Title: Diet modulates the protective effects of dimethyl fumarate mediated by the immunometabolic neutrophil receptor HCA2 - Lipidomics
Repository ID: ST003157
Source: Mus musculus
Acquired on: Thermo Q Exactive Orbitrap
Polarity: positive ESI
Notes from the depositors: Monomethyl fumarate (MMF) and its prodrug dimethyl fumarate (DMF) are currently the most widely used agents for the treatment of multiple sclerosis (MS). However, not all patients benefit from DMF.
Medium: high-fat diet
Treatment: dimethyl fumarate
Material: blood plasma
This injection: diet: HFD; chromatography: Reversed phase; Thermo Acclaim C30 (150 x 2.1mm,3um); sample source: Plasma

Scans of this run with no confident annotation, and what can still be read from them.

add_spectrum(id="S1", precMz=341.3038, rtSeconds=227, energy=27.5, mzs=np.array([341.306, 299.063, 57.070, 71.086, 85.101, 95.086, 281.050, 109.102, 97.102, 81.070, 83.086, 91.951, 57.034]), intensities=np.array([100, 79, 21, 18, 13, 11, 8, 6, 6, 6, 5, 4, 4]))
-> The ion is C21H41O3+.

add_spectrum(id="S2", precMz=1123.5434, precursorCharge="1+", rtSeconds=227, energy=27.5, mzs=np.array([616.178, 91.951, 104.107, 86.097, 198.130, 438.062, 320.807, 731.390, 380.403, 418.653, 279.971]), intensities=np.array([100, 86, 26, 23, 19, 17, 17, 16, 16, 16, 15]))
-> Low-mass fragments fit 104.107 C5H14NO+, 86.097 C5H12N+. Often a marker: 104.107 (choline), 86.097 (leucine or isoleucine immonium); isomers are possible.

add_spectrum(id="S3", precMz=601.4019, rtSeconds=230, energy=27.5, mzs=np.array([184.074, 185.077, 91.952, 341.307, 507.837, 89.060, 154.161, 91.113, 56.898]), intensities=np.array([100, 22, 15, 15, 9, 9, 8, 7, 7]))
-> Probably LPC 24:4, C32H58NO7P, as [M+H]+. The selected precursor is its M+1 isotope peak. The spectrum may be mixed.
